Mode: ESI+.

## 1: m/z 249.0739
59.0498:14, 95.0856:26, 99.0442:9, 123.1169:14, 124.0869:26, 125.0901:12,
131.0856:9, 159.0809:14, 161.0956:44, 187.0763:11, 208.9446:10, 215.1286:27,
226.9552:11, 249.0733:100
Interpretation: Tentative composition C11H14NaO5+. This scan alone may not settle the call. Retention time: 2.0 min.

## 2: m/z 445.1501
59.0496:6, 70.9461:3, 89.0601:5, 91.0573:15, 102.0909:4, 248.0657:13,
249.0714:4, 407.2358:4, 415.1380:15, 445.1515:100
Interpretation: Precursor loses CH2O to 415.1380. Low-mass fragments fit 89.0601 C4H9O2+, 59.0496 C3H7O+. Retention time: 2.1 min.

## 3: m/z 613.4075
84.0808:27 C5H10N+, 85.0285:10 C4H5O2+, 102.0914:100 C5H12NO+, 116.1072:45 C6H14NO+, 121.0646:19 C8H9O+, 123.1169:20 C9H15+,
211.1329:9 C12H19O3+, 217.1224:55 C14H17O2+, 230.1387:22 C11H20NO4+, 235.1333:65 C14H19O3+, 253.1436:84 C14H21O4+, 271.1548:9 C14H23O5+,
289.1643:32 C14H25O6+, 613.4043:22 C32H57N2O9+ precursor
Interpretation: Tentative composition C32H57N2O9+. This scan alone may not settle the call. Retention time: 2.1 min.

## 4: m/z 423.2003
107.0493:5 C7H7O+, 131.0495:6 C9H7O+, 133.0650:4 C9H9O+, 143.0944:3, 151.0757:3, 161.0602:8 C10H9O2+,
163.0756:17 C10H11O2+, 167.0704:100 C9H11O3+, 168.0740:10, 179.0705:4, 181.0860:5 C10H13O3+, 187.0756:4,
193.0861:19 C11H13O3+, 194.0899:3
Interpretation: Tentatively 5,5'-Dimethoxysecoisolariciresinol, COc1cc(CC(CO)C(CO)Cc2cc(OC)c(O)c(OC)c2)cc(OC)c1O (C22H30O8, [M+H]+). Retention time: 2.2 min.
Chance of each structure for C22H30O8 [M+H]+: 5,5'-Dimethoxysecoisolariciresinol, COc1cc(CC(CO)C(CO)Cc2cc(OC)c(O)c(OC)c2)cc(OC)c1O (0.55); COc1cc(CC(O)C(O)CC(O)CCc2cc(OC)c(O)c(OC)c2)ccc1O (0.04); other (0.41)

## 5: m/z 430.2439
81.0701:9 C6H9+, 84.0810:6 C5H10N+ tetrahydropyridinium (piperidine type), 99.0442:5 C5H7O2+, 102.0914:8 C5H12NO+, 115.0391:11 C5H7O3+ (*C(=O)CCC(=O)OC), 123.1169:28 C9H15+,
124.1203:3, 159.0654:26 C7H11O4+ (*CCOC(=O)CCC(=O)OC), 176.0920:5 C7H14NO4+, 216.1234:100 C10H18NO4+, 217.1267:11, 242.1389:4 C12H20NO4+,
430.2438:26 C21H36NO8+ precursor
Interpretation: Likely COC(=O)CCC(=O)OCCN1C(C)(C)CC(OC(=O)CCC(=O)OC)CC1(C)C (C21H35NO8, [M+H]+). Likely class: Carboxylic acids and derivatives. Retention time: 2.2 min.
Chance of each structure for C21H35NO8 [M+H]+: COC(=O)CCC(=O)OCCN1C(C)(C)CC(OC(=O)CCC(=O)OC)CC1(C)C (0.78); other (0.22)

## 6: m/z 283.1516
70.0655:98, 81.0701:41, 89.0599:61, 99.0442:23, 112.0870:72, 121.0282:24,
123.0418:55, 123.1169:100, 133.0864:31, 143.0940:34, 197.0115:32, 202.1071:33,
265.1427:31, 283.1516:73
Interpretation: Low-mass fragments fit 133.0864 C6H13O3+, 123.1169 C9H15+, 89.0599 C4H9O2+, 81.0701 C6H9+, 70.0655 C4H8N+. Retention time: 2.1 min.

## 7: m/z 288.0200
68.0499:3, 92.0495:26 C6H6N+, 93.0529:2, 108.0445:41 C6H6NO+, 109.0478:4, 110.0601:3,
132.0137:4, 156.0115:100 C6H6NO2S+, 157.0151:11, 158.0069:20, 288.0199:3 C10H11ClN3O3S+ precursor
Interpretation: Tentatively Cc1onc(NS(=O)(=O)c2ccc(N)cc2)c1Cl (C10H10ClN3O3S, [M+H]+). Retention time: 2.1 min.
Chance of each structure for C10H10ClN3O3S [M+H]+: Cc1onc(NS(=O)(=O)c2ccc(N)cc2)c1Cl (0.67); other (0.33)

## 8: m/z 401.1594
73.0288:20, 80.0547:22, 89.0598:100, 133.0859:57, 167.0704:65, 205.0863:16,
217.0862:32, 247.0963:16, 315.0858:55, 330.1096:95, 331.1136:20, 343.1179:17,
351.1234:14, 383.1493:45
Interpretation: Probably not a sample metabolite as such: calcium adduct ion, CaC16H29N2O7+. Retention time: 2.2 min.

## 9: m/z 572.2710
151.0755:5 C9H11O2+, 161.0596:5 C10H9O2+, 163.0756:18 C10H11O2+, 167.0704:100 C9H11O3+, 168.0742:9, 179.0706:5 C10H11O3+,
181.0863:8 C10H13O3+, 193.0861:26 C11H13O3+, 233.1177:4, 237.1128:4, 355.1549:11, 387.1798:8,
405.1915:16 C22H29O7+, 406.1929:5
Interpretation: [M+NH4]+ of C27H38O12; a weak lead is Ssioriside, COc1cc(CC(CO)C(COC2OCC(O)C(O)C2O)Cc2cc(OC)c(O)c(OC)c2)cc(OC)c1O or something close to it. Likely class: Lignan glycosides. Retention time: 2.2 min.
Chance of each structure for C27H38O12 [M+NH4]+: Ssioriside, COc1cc(CC(CO)C(COC2OCC(O)C(O)C2O)Cc2cc(OC)c(O)c(OC)c2)cc(OC)c1O (0.69); other (0.31)

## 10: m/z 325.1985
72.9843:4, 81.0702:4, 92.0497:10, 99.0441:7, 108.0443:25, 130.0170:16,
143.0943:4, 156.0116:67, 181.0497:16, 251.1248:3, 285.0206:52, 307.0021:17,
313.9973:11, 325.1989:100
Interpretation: Low-mass fragments fit 92.0497 C6H6N+, 81.0702 C6H9+. Retention time: 2.1 min.

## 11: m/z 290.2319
81.0701:23 C6H9+, 90.9767:63, 102.0913:23, 108.0443:31, 109.1010:43 C8H13+, 123.1169:48 C9H15+,
127.1117:47 C8H15O+, 133.1011:21 C10H13+, 143.0940:30, 151.1117:31 C10H15O+, 158.0070:100, 202.1076:38,
209.1539:46 C13H21O2+, 227.1644:68 C13H23O3+
Interpretation: Ion formula C15H32NO4+; adduct and structure open. This scan alone may not settle the call. Retention time: 2.2 min.

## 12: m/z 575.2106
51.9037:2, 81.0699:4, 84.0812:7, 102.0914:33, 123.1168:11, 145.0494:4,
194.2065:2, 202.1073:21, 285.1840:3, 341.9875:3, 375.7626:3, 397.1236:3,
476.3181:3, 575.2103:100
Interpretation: Low-mass fragments fit 123.1168 C9H15+, 84.0812 C5H10N+, 81.0699 C6H9+. Retention time: 2.1 min.

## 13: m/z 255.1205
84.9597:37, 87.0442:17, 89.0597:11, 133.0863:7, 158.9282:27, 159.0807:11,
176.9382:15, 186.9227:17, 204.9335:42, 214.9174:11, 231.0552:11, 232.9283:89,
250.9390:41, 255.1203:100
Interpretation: Reads as inorganic or metal-containing ion. Retention time: 2.0 min.

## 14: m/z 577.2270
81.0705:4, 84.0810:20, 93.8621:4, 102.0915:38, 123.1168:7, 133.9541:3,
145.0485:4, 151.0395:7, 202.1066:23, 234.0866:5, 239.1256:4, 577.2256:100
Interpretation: Low-mass fragments fit 123.1168 C9H15+, 84.0810 C5H10N+, 81.0705 C6H9+. Retention time: 2.2 min.

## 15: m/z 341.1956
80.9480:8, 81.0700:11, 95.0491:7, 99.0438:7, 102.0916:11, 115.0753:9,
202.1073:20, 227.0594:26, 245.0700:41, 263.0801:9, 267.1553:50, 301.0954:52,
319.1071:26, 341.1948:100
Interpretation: Tentative composition C18H29O6+. This scan alone may not settle the call. Retention time: 2.2 min.

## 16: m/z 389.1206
81.0701:4, 102.0914:4, 123.0799:4, 123.1171:13 C9H15+, 143.0944:10, 145.0494:4,
192.0394:100 C8H9NaO4+•, 193.0436:4, 202.1076:12, 252.1952:8, 309.1686:4, 344.2441:4,
360.9855:8, 389.1208:78 C18H22NaO8+ precursor
Interpretation: Tentative composition C18H22NaO8+. Retention time: 2.1 min.

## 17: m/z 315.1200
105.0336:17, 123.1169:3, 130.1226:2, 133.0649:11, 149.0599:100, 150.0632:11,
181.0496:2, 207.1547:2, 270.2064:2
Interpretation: Candidate ion formulas, none certain: C13H19N2O7+ 0.14. Retention time: 2.2 min.

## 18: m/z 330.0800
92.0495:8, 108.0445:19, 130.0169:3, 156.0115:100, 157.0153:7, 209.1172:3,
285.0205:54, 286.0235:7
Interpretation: Candidate ion formulas, none certain: C17H16NO4S+ 0.63. The first would be C17H15NO4S as [M+H]+. Assuming C17H16NO4S+: assigned ions: 285.0205 C15H9O4S+, 156.0115 C6H6NO2S+, 108.0445 C6H6NO+, 92.0495 C6H6N+. Retention time: 2.1 min.

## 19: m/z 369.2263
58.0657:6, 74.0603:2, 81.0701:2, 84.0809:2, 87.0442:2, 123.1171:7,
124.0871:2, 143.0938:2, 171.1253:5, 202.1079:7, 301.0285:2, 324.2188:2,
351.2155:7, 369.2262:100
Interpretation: Precursor loses H2O to 351.2155. Low-mass fragments fit 123.1171 C9H15+, 87.0442 C4H7O2+, 84.0809 C5H10N+, 81.0701 C6H9+, 74.0603 C3H8NO+, 58.0657 C3H8N+. Retention time: 2.1 min.

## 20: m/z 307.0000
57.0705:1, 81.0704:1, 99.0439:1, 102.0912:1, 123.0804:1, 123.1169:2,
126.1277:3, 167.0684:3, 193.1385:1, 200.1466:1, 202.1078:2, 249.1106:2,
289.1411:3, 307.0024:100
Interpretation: Low-mass fragments fit 81.0704 C6H9+, 57.0705 C4H9+. Retention time: 2.1 min.

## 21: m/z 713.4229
81.0701:12 C6H9+, 84.0809:33 C5H10N+, 99.0444:3, 102.0916:10 C5H12NO+, 115.0388:9 C5H7O3+, 123.1168:29 C9H15+,
159.0653:23 C7H11O4+, 166.1597:9 C11H20N+, 202.1072:7 C9H16NO4+, 216.1233:100 C10H18NO4+, 217.1272:8, 298.2014:26 C16H28NO4+,
499.3008:5 C25H43N2O8+, 713.4225:5 C36H61N2O12+ precursor
Interpretation: Tentative composition C36H61N2O12+. Retention time: 2.2 min.

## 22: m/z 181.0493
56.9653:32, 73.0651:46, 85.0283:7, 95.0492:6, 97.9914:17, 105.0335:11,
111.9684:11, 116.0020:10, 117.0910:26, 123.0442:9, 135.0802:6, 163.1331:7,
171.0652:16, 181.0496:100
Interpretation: Ion formula C9H9O4+; adduct and structure open. May be an in-source fragment. Retention time: 2.1 min.

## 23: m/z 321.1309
59.0495:1 C3H7O+, 81.0702:1 C6H9+, 95.0491:1 C6H7O+, 95.0862:1 C7H11+, 99.0445:1 C5H7O2+, 102.0912:1,
123.1169:2 C9H15+, 165.0912:1 C10H13O2+, 181.0494:1 C9H9O4+, 187.0582:1 C6H12NaO5+, 202.1068:1, 226.9151:1,
299.0591:1, 321.1314:100 C15H22NaO6+ precursor
Interpretation: Ion C15H22NaO6+, likely [M+Na]+ of C15H22O6; structure open. Retention time: 2.2 min.

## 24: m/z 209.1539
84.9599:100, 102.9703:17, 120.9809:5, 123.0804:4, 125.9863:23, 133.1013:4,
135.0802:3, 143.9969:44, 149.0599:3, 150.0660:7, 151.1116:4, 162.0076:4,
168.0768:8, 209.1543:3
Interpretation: Ion formula C13H21O2+; adduct and structure open. This scan alone may not settle the call. Some main peaks are unassigned, so the spectrum may be mixed. Retention time: 2.2 min.

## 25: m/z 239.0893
57.0340:1 C3H5O+, 59.0497:11 C3H7O+, 73.0288:2 C3H5O2+, 87.0443:5 C4H7O2+, 89.0599:13 C4H9O2+, 95.0492:2 C6H7O+,
105.0336:22 C7H5O+, 133.0860:4 C6H13O3+, 149.0596:2 C9H9O2+, 163.0754:16 C10H11O2+, 195.1232:3, 215.0590:2,
217.0746:1, 239.0891:100 C10H16NaO5+ precursor
Interpretation: Tentatively Lactone G (AA-DEG), O=C1CCCCC(=O)OCCOCCO1 (C10H16O5, [M+Na]+). Another ion of the same compound would help confirm this. Retention time: 2.1 min.

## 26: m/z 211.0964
56.9654:3, 57.0340:3, 88.9528:7, 95.0492:3, 95.0856:3, 105.0336:61 C7H5O+,
106.0370:6, 109.1012:4, 133.1015:3, 135.1167:5, 149.0599:100 C9H9O2+, 150.0634:12,
152.0068:4, 168.0768:8
Interpretation: Tentatively 2-(2-Hydroxyethoxy)ethyl benzoate, O=C(OCCOCCO)c1ccccc1 (C11H14O4, [M+H]+). Likely class: Benzene and substituted derivatives. Retention time: 2.2 min.
Chance of each structure for C11H14O4 [M+H]+: 2-(2-Hydroxyethoxy)ethyl benzoate, O=C(OCCOCCO)c1ccccc1 (0.55); other (0.45)

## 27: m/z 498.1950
81.0701:8 C6H9+, 84.0810:9, 102.0915:13, 123.1169:34 C9H15+, 151.0390:45 C8H7O3+, 159.0655:6 C7H11O4+,
181.0498:100 C9H9O4+, 182.0531:7, 199.0601:6 C9H11O5+, 202.1075:26 C9H16NO4+, 216.1240:39 C10H18NO4+, 325.0927:7 C15H17O8+,
343.1029:8 C15H19O9+, 391.7416:14
Interpretation: Tentative composition C23H32NO11+. Likely class: Tannins. This scan alone may not settle the call. Retention time: 2.2 min.

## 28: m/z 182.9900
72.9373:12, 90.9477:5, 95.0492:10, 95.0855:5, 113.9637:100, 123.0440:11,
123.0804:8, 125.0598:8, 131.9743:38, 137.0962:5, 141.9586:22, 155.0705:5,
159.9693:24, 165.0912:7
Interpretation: Reads as inorganic or metal-containing ion. This scan alone may not settle the call. Retention time: 2.3 min.

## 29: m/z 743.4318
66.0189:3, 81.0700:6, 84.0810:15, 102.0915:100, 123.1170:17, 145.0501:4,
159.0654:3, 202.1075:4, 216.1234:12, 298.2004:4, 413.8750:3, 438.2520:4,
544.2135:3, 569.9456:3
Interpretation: Low-mass fragments fit 123.1170 C9H15+, 84.0810 C5H10N+, 81.0700 C6H9+. Retention time: 2.2 min.

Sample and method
MS platform: Q Exactive
This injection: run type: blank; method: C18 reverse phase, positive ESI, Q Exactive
Keywords: SEED, untargeted metabolomics, fecal
